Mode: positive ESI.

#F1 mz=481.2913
**LARGE** 355.223 [C21H32NaO3+] 481.290 [C28H42NaO5+ (precursor)]
**MEDIUM** 356.223
**SMALL** 373.231
What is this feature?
C28H42NaO5+; most likely C28H42O5 as [M+Na]+. No structure assigned. This scan alone may not settle the call. (p = 0.78). tR 7.3 min.
Chance of each structure for C28H42O5 [M+Na]+: Chaxine B, CC(C)C(C)C=CC(C)C1CCC2C(=CC(=O)OC3(C)CCC(O)CC3=O)C(=O)CCC21C: 0.30 | CC(C)C(C)C=CC(C)C1CCC2C(=CC(=O)OC3CCC(C)(O)C(=O)C3)C(=O)CCC21C: 0.03 | something else: 0.67

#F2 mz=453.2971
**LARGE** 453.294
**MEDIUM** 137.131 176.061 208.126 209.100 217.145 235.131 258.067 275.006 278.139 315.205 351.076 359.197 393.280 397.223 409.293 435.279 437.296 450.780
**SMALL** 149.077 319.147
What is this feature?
Ion formula probably C27H42NaO4+. Another ion of the same compound would help confirm this. tR 6.9 min.

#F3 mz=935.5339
**LARGE** 479.260 480.263
**MEDIUM** 318.159 481.265
**SMALL** 156.053 205.030 283.261 284.274 319.170 367.141 [C18H23O8+] 479.376 482.267
Identity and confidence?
Ion formula probably C48H80NaO16+. (p = 0.57). tR 6.8 min.

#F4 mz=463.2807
**LARGE** 355.223 [C21H32NaO3+] 463.280 [C28H40NaO4+ (precursor)]
**MEDIUM** 356.230
**SMALL** 131.011 [C6H4NaO2+] 135.077 [C7H12NaO+] 167.996 171.122 193.109 208.030 225.049 250.167 269.008 291.164 297.244 [C18H33O3+] 325.203 343.142 345.271 350.183 355.164 356.184 357.229 369.297 373.239 [C23H33O4+ (C5H7Na lost)] 396.246 416.319 418.250 429.271 447.293 448.230 459.445 460.975 461.301
Annotation?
Ion formula probably C28H40NaO4+. This scan alone may not settle the call. (p = 0.73). tR 7.6 min.
Chance of each structure for C28H40O4 [M+Na]+: Jiangxienone, CC(C)C(C)C=CC(C)C1CCC2C(=CC(=O)OC3(C)CCC=CC3=O)C(=O)CCC21C: 0.26 | something else: 0.74

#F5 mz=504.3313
**LARGE** 190.120 [C10H17NNaO+] 236.126 [C11H19NNaO3+] 444.308 [C25H43NNaO4+ (C2H4O2 lost)] 504.329
**MEDIUM** 124.113 [C8H14N+] 155.088 161.091 163.121 173.100 179.102 180.138 [C11H18NO+] 184.907 185.074 187.120 208.132 218.115 [C11H17NNaO2+] 219.124 [C10H19O5+] 227.020 235.203 [C14H28NaO+] 238.133 254.134 [C11H21NNaO4+] 268.892 276.121 331.239 [C25H31+] 332.183 [C17H27NNaO4+] 364.836 382.085 386.229 [C21H33NNaO4+] 388.238 390.193 392.133 392.201 [C19H31NNaO6+] 442.282 445.314 465.291 502.327
Best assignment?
C27H47NNaO6+; most likely C27H47NO6 as [M+Na]+. No structure assigned. This scan alone may not settle the call. (p = 0.86). tR 7.6 min.

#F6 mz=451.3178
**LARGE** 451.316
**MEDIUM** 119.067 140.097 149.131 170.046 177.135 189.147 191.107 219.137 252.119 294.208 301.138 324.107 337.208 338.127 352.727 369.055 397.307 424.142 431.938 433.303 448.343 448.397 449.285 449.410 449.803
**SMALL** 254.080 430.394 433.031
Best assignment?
Composition C28H44NaO3+; not identified further. Another ion of the same compound would help confirm this. tR 7.4 min.

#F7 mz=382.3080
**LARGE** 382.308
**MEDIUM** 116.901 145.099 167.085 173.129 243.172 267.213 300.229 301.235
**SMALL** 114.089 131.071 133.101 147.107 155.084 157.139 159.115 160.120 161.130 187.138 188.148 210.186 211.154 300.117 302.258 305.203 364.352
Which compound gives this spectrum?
Composition C26H40NO+; not identified further. This scan alone may not settle the call. tR 7.6 min.

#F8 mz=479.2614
**LARGE** 156.053 157.061 [C9H10NaO+] 318.163 319.164 367.136 [C17H28NaO3S2+] 479.264 [C25H44NaO3S2+ (precursor)]
**MEDIUM** 143.044 149.023 [C8H5O3+] 162.061 175.070 183.081 184.101 185.093 [C11H14NaO+] 187.018 189.046 198.069 205.029 206.035 223.132 249.148 [C15H21O3+] 251.230 293.216 [C15H33O3S+] 301.150 317.159 323.208 [C16H35O2S2+] 350.142 350.163 364.305 366.136 368.136 369.145 381.266 [C23H41S2+ (C2H3NaO3 lost)] 385.305 [C24H42NaO2+ (CH2OS2 lost)] 404.041 445.786 477.317
Identity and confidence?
Ion formula probably C25H44NaO3S2+. (p = 0.65). tR 6.8 min.

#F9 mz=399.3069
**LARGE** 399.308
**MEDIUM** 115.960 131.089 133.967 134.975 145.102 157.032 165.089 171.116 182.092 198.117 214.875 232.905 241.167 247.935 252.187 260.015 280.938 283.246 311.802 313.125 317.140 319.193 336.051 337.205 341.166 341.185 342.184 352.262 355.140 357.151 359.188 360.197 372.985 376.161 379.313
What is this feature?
By mass alone: 145.102 C11H13+. Formula: undetermined. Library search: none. tR 7.0 min.

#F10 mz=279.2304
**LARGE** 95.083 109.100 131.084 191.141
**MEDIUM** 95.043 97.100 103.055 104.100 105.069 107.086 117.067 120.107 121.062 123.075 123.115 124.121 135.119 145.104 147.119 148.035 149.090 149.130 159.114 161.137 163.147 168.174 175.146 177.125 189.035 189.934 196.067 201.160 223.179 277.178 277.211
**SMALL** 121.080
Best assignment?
Composition C18H31O2+; not identified further. Much of the strong signal is not assigned to this ion. tR 7.1 min.

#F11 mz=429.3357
**LARGE** 109.100 [C8H13+] 121.100 135.118 [C10H15+] 149.132 [C11H17+] 159.117 [C12H15+] 173.096 [C12H13O+] 175.109 187.147 [C14H19+] 191.106 [C12H15O2+] 199.149 [C15H19+] 241.194 [C18H25+]
**MEDIUM** 105.075 119.086 [C9H11+] 123.130 131.086 [C10H11+] 133.072 143.093 144.089 145.099 157.099 158.112 160.122 161.139 163.143 175.149 [C13H19+] 197.128 213.123 227.187 285.187 [C19H25O2+] 286.175 296.242 327.227 365.287 [C26H37O+ (C2H8O2 lost)] 366.306 394.308 411.327 [C28H43O2+ (H2O lost)]
Annotation?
C28H45O3+; most likely C28H44O3 as [M+H]+. No structure assigned. Likely class: Steroids and steroid derivatives. (p = 0.85). tR 7.5 min.
Chance of each structure for C28H44O3 [M+H]+: Ergosterol peroxide, CC(C)C(C)C=CC(C)C1CCC2C1(C)CCC1C23C=CC2(CC(O)CCC12C)OO3: 0.44 | 3beta,5alpha-dihydroxyergosta-7,22-dien-6-one, CC(C)C(C)C=CC(C)C1CCC2C3=CC(=O)C4(O)CC(O)CCC4(C)C3CCC21C: 0.17 | something else: 0.39

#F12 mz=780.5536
**LARGE** 184.072
**MEDIUM** 146.981 [C2H5NaO4P+] 575.499 597.488 721.472 [C39H71NaO8P+ (C3H9N lost)] 780.550 [C42H80NNaO8P+ (precursor)]
**SMALL** 208.000 576.511 598.480 598.498 599.486 722.493
What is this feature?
Ion formula probably C42H80NNaO8P+. Likely class: Glycerophospholipids. (p = 0.62). tR 7.7 min.

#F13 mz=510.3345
**LARGE** 105.071 [C8H9+] 217.159 [C15H21O+] 239.142 [C17H19O+] 295.206 [C21H27O+]
**MEDIUM** 105.088 106.062 161.093 171.113 183.059 185.067 189.121 191.139 197.080 198.074 200.084 205.086 207.137 [C13H19O2+] 214.097 228.083 239.094 240.140 [C16H18NO+] 243.137 [C16H19O2+] 255.128 262.147 281.146 302.044 309.979 339.300 403.811 415.149 428.203 430.232 449.328 450.281 [C32H36NO+ (C3H8O lost)] 507.285 508.367
Which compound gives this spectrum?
C35H44NO2+; most likely C35H40O2 as [M+NH4]+. No structure assigned. This scan alone may not settle the call. (p = 0.70). tR 7.6 min.

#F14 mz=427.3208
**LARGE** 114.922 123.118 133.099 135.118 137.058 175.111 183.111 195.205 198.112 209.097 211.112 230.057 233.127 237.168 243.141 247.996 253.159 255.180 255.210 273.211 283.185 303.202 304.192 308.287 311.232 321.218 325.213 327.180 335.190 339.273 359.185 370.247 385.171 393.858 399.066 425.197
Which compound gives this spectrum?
Ion formula probably C28H43O3+. Much of the strong signal is not assigned to this ion. tR 6.8 min.

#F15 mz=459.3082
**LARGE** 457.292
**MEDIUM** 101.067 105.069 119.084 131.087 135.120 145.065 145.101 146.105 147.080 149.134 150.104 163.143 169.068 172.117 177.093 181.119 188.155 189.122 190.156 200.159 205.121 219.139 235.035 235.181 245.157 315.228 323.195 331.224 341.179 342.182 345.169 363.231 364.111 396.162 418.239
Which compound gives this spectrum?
By mass alone: 163.143 C7H19N2O2+, 145.101 C11H13+. Formula: undetermined. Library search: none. tR 7.1 min.

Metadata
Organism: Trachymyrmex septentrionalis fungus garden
Instrument: maXis
Study design: Fungus garden extracts from Trachymyrmex septentrionalis ant colonies were profiled by LC-MS/MS to test an ion identity networking workflow. The design is observational across colonies, with methanol blanks and a standard mix.
Method: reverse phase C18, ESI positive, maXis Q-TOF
Extract: dichloromethane-methanol 2:1
Material: fungus garden
Latitude and longitude as deposited: 33.08 N, 81.77 W
Project: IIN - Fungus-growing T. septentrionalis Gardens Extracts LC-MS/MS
